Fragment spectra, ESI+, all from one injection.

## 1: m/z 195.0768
mz 120.045 intensity 100.0 "C7H6NO+ (loss of C2H5NO2)";
mz 121.028 intensity 89.5 "C7H5O2+ (loss of C2H6N2O)";
mz 121.047 intensity 12.8;
mz 95.060 intensity 6.1 "C5H7N2+";
mz 140.045 intensity 4.9;
mz 112.087 intensity 3.7;
mz 122.032 intensity 2.4;
mz 92.050 intensity 2.3
Assignment: [M+H]+ of C9H10N2O3; best candidate, uncertain: 4-Aminohippuric acid, Nc1ccc(C(=O)NCC(=O)O)cc1. It comes off at 0.8 min.
Possible structures for C9H10N2O3 [M+H]+ (probability): 4-Aminohippuric acid, Nc1ccc(C(=O)NCC(=O)O)cc1 (58%); something else (42%)

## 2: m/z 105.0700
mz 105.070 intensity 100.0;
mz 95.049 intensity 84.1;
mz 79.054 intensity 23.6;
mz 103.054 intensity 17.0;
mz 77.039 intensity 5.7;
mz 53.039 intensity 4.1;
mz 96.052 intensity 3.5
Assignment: The ion is C8H9+. It comes off at 0.8 min.

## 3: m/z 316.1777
mz 316.176 intensity 100.0 "C15H26NO6+ precursor";
mz 85.029 intensity 100.0 "C4H5O2+";
mz 137.060 intensity 49.9 "C8H9O2+";
mz 100.076 intensity 28.4 "C5H10NO+";
mz 155.070 intensity 26.9 "C8H11O3+";
mz 139.087 intensity 22.8;
mz 109.065 intensity 18.6 "C7H9O+";
mz 60.081 intensity 17.1 "C3H10N+";
mz 140.071 intensity 16.7 "C7H10NO2+";
mz 173.081 intensity 16.6 "C8H13O4+";
mz 257.102 intensity 15.0 "C12H17O6+ (loss of C3H9N)";
mz 153.055 intensity 13.3 "C8H9O3+";
mz 127.076 intensity 11.7 "C7H11O2+";
mz 81.070 intensity 10.3 "C6H9+"
Assignment: Tentatively the lipid CAR 8:2;O2 (C15H25NO6, [M+H]+). It comes off at 0.8 min.

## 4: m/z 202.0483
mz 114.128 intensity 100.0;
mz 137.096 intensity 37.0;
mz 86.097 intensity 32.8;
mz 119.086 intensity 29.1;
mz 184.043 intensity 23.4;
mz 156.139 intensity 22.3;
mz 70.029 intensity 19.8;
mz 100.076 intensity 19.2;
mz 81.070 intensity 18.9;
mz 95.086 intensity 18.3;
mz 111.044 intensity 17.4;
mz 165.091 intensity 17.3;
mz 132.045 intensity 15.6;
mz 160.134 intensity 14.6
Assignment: Low-mass fragments fit 70.029 C3H4NO+. It comes off at 0.8 min.

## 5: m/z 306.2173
mz 185.129 intensity 100.0 "C9H17N2O2+";
mz 126.091 intensity 65.1 "C7H12NO+";
mz 129.055 intensity 33.0;
mz 125.107 intensity 30.1 "C7H13N2+";
mz 105.070 intensity 21.3 "C8H9+";
mz 122.097 intensity 18.9 "C8H12N+";
mz 143.118 intensity 11.8 "C7H15N2O+";
mz 130.058 intensity 7.2;
mz 100.076 intensity 3.9;
mz 186.132 intensity 3.2;
mz 98.060 intensity 2.5;
mz 141.018 intensity 2.4;
mz 86.097 intensity 2.4
Assignment: Tentative composition C17H28N3O2+. This ion alone may not settle the call. It comes off at 0.8 min.

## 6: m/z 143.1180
mz 126.092 intensity 100.0 "C7H12NO+ (loss of NH3)";
mz 84.960 intensity 34.6;
mz 98.060 intensity 18.3 "C5H8NO+ (loss of C2H7N)";
mz 72.081 intensity 16.6 "C4H10N+ (loss of C3H5NO)";
mz 69.070 intensity 10.6 "C5H9+ (loss of C2H6N2O)";
mz 143.118 intensity 9.4 "C7H15N2O+ precursor";
mz 102.970 intensity 9.3;
mz 97.065 intensity 6.7 "C6H9O+ (loss of CH6N2)";
mz 55.055 intensity 5.7 "C4H7+ (loss of C3H8N2O)";
mz 120.981 intensity 4.8;
mz 56.965 intensity 4.6;
mz 79.018 intensity 4.4;
mz 97.101 intensity 4.3;
mz 127.095 intensity 3.9
Assignment: Ion C7H15N2O+, likely [M+H]+ of C7H14N2O; structure open. It comes off at 0.8 min.

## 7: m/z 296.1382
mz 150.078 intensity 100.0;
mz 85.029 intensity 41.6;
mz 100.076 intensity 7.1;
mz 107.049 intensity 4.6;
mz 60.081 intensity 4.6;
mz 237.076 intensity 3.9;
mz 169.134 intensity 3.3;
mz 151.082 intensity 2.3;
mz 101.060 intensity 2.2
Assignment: Low-mass fragments fit 150.078 C6H8N5+, 100.076 C5H10NO+, 85.029 C4H5O2+. It comes off at 0.8 min.

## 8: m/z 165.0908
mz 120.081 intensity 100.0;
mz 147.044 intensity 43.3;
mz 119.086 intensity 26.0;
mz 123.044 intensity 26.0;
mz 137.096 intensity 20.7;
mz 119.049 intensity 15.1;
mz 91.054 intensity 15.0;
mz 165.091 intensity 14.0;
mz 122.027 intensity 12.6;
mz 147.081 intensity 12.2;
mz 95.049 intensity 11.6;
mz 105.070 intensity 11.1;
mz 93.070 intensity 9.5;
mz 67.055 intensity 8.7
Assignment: Mass differences fit CO to 137.096, C3H6 to 123.044, CH2O2 to 119.086, C2H6O to 119.049. Low-mass fragments fit 137.096 C9H13O+, 123.044 C7H7O2+, 120.081 C8H10N+, 119.086 C9H11+, 105.070 C8H9+, 95.049 C6H7O+, 93.070 C7H9+, 91.054 C7H7+, 67.055 C5H7+. It comes off at 0.8 min.

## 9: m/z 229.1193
mz 105.034 intensity 100.0 "C7H5O+";
mz 130.050 intensity 85.0 "C5H8NO3+ (loss of C5H9NO)";
mz 116.071 intensity 67.3 "C5H10NO2+";
mz 86.097 intensity 47.5 "C5H12N+";
mz 70.066 intensity 29.0 "C4H8N+";
mz 84.045 intensity 28.8 "C4H6NO+";
mz 185.129 intensity 28.7 "C9H17N2O2+ (loss of CO2)";
mz 183.113 intensity 25.3 "C9H15N2O2+ (loss of CH2O2)";
mz 126.091 intensity 23.5 "C7H12NO+";
mz 211.108 intensity 20.0 "C10H15N2O3+ (loss of H2O)";
mz 72.081 intensity 14.7 "C4H10N+";
mz 155.118 intensity 13.8 "C8H15N2O+ (loss of C2H2O3)";
mz 100.076 intensity 13.3 "C5H10NO+";
mz 147.077 intensity 12.3 "C5H11N2O3+ (loss of C5H6O)"
Assignment: Ion C10H17N2O4+, likely [M+H]+ of C10H16N2O4; structure open. Likely class: Carboxylic acids and derivatives. A better scan would help confirm this. It comes off at 0.8 min.

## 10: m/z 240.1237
mz 193.102 intensity 100.0;
mz 91.054 intensity 84.1 "C7H7+";
mz 224.092 intensity 80.3 "C11H14NO4+ (loss of CH4)";
mz 109.065 intensity 72.5 "C7H9O+";
mz 173.063 intensity 56.6;
mz 123.044 intensity 40.9 "C7H7O2+";
mz 165.055 intensity 40.6 "C9H9O3+ (loss of C3H9NO)";
mz 67.055 intensity 39.5 "C5H7+";
mz 112.051 intensity 35.4;
mz 119.086 intensity 34.5 "C9H11+";
mz 89.060 intensity 34.5 "C4H9O2+";
mz 113.964 intensity 31.3;
mz 109.028 intensity 30.9 "C6H5O2+";
mz 95.086 intensity 30.6 "C7H11+"
Assignment: Tentative composition C12H18NO4+. It comes off at 0.8 min.

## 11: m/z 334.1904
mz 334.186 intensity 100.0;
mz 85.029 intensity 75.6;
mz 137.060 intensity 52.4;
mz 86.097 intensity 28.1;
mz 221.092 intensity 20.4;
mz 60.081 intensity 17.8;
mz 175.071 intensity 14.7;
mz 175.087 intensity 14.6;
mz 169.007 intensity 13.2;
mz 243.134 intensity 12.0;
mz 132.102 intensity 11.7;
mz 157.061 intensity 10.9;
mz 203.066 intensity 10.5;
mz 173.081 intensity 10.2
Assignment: Low-mass fragments fit 157.061 C6H9N2O3+, 132.102 C6H14NO2+, 86.097 C5H12N+, 85.029 C4H5O2+, 60.081 C3H10N+. It comes off at 0.8 min.

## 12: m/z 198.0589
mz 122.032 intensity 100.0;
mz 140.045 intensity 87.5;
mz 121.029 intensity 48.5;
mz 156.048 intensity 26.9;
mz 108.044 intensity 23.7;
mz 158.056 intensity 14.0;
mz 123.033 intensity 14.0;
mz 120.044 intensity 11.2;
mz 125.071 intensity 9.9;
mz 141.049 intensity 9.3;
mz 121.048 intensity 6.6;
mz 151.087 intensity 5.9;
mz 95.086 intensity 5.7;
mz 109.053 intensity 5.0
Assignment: Tentative composition C8H9N2O4+. What was isolated is the M+1 isotope of that ion. It comes off at 0.8 min.

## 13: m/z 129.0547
mz 55.055 intensity 100.0 "C4H7+ (loss of C2H2O3)";
mz 84.045 intensity 92.7;
mz 83.049 intensity 47.3 "C5H7O+ (loss of CH2O2)";
mz 101.060 intensity 43.0 "C5H9O2+ (loss of CO)";
mz 59.050 intensity 39.6 "C3H7O+ (loss of C3H2O2)";
mz 69.034 intensity 34.9 "C4H5O+ (loss of C2H4O2)";
mz 129.055 intensity 16.5 "C6H9O3+ precursor";
mz 83.060 intensity 16.0;
mz 111.044 intensity 15.8 "C6H7O2+ (loss of H2O)";
mz 83.086 intensity 9.0;
mz 69.070 intensity 6.7;
mz 56.965 intensity 5.5;
mz 84.081 intensity 4.0;
mz 100.047 intensity 3.9
Assignment: Ion C6H9O3+, likely [M+H]+ of C6H8O3; structure open. It comes off at 0.8 min.

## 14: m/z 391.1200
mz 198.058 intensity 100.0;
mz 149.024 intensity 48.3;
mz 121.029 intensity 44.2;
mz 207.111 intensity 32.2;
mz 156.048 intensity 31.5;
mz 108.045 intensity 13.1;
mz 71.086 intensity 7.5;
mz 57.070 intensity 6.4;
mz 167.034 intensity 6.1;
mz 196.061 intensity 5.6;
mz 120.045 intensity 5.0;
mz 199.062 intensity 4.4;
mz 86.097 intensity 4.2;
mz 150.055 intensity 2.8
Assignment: Low-mass fragments fit 108.045 C6H6NO+, 71.086 C5H11+, 57.070 C4H9+. Formula candidates: C14H24N4O5PS+ (98% of fragment height). It comes off at 0.8 min.

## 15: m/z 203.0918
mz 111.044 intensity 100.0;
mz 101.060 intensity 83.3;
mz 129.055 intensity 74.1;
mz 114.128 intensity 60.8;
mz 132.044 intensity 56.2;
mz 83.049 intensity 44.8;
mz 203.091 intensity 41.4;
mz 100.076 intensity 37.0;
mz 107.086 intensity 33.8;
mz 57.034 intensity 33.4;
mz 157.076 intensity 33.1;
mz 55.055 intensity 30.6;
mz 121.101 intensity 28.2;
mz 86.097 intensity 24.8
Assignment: Mass differences fit C6H10O4 to 57.034. Low-mass fragments fit 157.076 C10H9N2+, 101.060 C5H9O2+, 83.049 C5H7O+, 57.034 C3H5O+, 55.055 C4H7+. It comes off at 0.8 min.

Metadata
Species: Homo sapiens
Acquired on: Q Exactive
Run details: material: urine; clinical group: healthy; extract: methanol; method: C18 positive ESI, Q Exactive
Title: Amerindians UrbanizationGradient
Tags: feces, urine, skin, urban
